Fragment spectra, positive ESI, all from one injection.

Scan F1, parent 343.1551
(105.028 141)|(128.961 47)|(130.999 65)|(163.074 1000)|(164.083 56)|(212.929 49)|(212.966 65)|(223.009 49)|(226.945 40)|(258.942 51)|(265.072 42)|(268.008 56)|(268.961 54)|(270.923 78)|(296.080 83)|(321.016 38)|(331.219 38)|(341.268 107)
[M+H]+ of C20H22O5; best candidate, uncertain: Di(propylene glycol) dibenzoate, CC(COCC(C)OC(=O)c1ccccc1)OC(=O)c1ccccc1. This scan alone may not settle the call. Observed at 0.5 min.
Candidates for C20H22O5 [M+H]+, with the chance of each: Di(propylene glycol) dibenzoate, CC(COCC(C)OC(=O)c1ccccc1)OC(=O)c1ccccc1 56% | 2-(2-benzoyloxypropoxy)propyl benzoate, CC(COC(=O)c1ccccc1)OCC(C)OC(=O)c1ccccc1 4% | other 40%
Fragment ions: 163.074 C10H11O2+

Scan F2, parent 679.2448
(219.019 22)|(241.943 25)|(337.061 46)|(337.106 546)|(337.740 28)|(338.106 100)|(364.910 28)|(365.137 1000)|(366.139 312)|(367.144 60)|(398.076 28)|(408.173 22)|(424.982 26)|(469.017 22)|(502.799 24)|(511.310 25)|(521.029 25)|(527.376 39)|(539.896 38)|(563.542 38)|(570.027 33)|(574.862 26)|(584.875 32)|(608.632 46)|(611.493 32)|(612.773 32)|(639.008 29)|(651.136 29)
Formula candidates: C29H43O18+, score 0.35. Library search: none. Observed at 1.1 min.

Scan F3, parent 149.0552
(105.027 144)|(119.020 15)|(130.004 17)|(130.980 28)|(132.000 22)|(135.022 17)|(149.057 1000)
Formula candidates: C4H9N2O4+, score 0.12. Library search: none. Observed at 0.7 min.

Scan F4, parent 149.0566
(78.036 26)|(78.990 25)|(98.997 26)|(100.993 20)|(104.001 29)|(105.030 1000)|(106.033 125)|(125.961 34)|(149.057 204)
Best ion formula, uncertain: C7H10NaO2+. This scan alone may not settle the call. Observed at 0.1 min.
Fragment ions: 105.030 C5H6NaO+ (loss of C2H4O) | 149.057 C7H10NaO2+ precursor

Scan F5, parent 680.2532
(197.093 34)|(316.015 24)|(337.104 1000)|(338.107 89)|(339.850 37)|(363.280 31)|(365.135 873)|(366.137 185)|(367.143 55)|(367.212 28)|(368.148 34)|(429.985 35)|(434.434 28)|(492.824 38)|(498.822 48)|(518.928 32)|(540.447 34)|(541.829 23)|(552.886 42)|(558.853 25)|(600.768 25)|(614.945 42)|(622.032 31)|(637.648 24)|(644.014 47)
Formula candidates: C32H42NO15+, score 0.19. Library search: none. Observed at 0.2 min.

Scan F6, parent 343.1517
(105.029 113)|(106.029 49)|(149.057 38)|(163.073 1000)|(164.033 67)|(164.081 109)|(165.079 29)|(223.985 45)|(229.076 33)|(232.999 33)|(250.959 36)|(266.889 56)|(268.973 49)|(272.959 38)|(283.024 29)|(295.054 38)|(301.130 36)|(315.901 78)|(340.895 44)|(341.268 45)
[M+H]+ of C20H22O5; probably Di(propylene glycol) dibenzoate, CC(COCC(C)OC(=O)c1ccccc1)OC(=O)c1ccccc1 or a near isomer. Class: Benzene and substituted derivatives. This scan alone may not settle the call. Observed at 1.1 min.
Candidates for C20H22O5 [M+H]+, with the chance of each: Di(propylene glycol) dibenzoate, CC(COCC(C)OC(=O)c1ccccc1)OC(=O)c1ccccc1 39% | 2-(2-benzoyloxypropoxy)propyl benzoate, CC(COC(=O)c1ccccc1)OCC(C)OC(=O)c1ccccc1 9% | 3-(3-benzoyloxypropoxy)propyl benzoate, O=C(OCCCOCCCOC(=O)c1ccccc1)c1ccccc1 8% | 2-(1-benzoyloxypropan-2-yloxy)propyl benzoate, CC(COC(=O)c1ccccc1)OC(C)COC(=O)c1ccccc1 7% | other 37%
Fragment ions: 163.073 C10H11O2+

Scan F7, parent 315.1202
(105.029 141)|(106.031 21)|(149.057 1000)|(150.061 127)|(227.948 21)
Best ion formula, uncertain: C18H19O5+. This scan alone may not settle the call. Much of the strong signal is not assigned to this ion. Observed at 2.2 min.

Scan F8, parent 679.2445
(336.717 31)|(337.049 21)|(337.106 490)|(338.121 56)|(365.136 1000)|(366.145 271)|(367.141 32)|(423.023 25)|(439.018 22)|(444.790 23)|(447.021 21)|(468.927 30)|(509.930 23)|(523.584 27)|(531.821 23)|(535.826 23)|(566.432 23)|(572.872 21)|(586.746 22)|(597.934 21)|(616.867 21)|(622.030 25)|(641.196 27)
Formula candidates: C29H43O18+, score 0.35. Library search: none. Observed at 0.2 min.

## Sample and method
Sample origin: Homo sapiens
Instrument: maXis
Run type: standard
Data set: DrugMetabolism
